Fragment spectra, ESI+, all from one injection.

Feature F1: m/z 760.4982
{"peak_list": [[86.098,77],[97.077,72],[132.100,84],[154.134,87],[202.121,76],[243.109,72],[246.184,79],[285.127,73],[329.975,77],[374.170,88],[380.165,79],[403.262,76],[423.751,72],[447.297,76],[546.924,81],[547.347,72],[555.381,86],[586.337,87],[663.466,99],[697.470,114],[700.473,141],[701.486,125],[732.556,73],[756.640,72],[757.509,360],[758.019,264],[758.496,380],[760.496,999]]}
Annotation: Neutral losses: C2H4O2 to 700.473. Fragments with one fitting formula: 97.077 C5H9N2+. Eluted at 9.7 min.

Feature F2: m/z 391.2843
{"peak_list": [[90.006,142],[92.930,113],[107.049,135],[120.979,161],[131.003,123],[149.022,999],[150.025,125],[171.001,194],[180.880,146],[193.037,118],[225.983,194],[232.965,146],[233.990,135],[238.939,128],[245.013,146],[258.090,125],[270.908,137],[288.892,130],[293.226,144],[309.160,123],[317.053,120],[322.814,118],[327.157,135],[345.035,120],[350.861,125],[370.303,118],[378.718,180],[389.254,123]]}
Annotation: Composition C24H39O4+; not identified further. Some main peaks are unassigned, so the spectrum may be mixed. Eluted at 14.0 min.

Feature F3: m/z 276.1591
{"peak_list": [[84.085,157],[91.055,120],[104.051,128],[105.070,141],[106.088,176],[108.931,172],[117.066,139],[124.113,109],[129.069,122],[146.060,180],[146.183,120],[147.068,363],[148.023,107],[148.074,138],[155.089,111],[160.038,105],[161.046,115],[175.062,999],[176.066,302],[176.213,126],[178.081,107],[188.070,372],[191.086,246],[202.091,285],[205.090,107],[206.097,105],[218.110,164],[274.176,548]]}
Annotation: Likely formula C16H21NO3 ([M+H]+, ion C16H22NO3+). Eluted at 10.1 min.

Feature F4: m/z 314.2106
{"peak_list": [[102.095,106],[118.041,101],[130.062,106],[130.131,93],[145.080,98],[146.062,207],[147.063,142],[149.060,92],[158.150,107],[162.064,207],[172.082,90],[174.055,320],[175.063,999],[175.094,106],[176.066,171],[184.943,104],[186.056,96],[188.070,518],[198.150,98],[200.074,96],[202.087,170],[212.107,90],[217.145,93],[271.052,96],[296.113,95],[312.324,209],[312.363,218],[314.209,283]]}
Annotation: Likely formula C20H27NO2 ([M+H]+, ion C20H28NO2+). Likely class: Quinolines and derivatives. Eluted at 9.9 min.
Fragment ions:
314.209 = C20H28NO2+ precursor
212.107 = C14H14NO+
202.087 = C12H12NO2+
198.150 = C11H20NO2+
188.070 = C11H10NO2+
186.056 = C11H8NO2+
174.055 = C10H8NO2+
149.060 = C9H9O2+
Candidates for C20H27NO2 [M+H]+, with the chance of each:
1-hydroxy-2-[(Z)-undec-4-enyl]quinolin-4-one, CCCCCCC=CCCCc1cc(=O)c2ccccc2n1O (0.14)
something else (0.86)

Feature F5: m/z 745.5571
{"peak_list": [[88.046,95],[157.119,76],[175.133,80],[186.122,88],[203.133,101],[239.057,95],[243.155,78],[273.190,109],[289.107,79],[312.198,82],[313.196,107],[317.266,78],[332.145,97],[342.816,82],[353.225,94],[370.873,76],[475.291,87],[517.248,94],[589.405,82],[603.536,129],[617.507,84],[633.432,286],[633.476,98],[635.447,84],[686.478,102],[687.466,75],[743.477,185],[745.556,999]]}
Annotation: Neutral losses: C3H9N to 686.478. Eluted at 10.2 min.

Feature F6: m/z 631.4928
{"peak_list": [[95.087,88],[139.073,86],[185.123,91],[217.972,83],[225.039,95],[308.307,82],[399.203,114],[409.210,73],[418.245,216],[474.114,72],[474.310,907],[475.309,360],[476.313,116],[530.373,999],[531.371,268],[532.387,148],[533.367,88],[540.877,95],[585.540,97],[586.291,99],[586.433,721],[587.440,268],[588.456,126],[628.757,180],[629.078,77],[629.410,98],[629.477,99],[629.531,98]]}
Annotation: Neutral losses: C2H7N to 586.433. Fragments with one fitting formula: 95.087 C7H11+. Eluted at 11.8 min.

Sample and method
Source: Pseudomonas aeruginosa
Mass spectrometer: maXis
Preparation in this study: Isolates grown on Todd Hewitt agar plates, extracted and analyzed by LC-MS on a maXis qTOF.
Medium: Todd Hewitt agar
Material: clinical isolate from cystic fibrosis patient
Project: CF Strains Todd Hewitt Agar
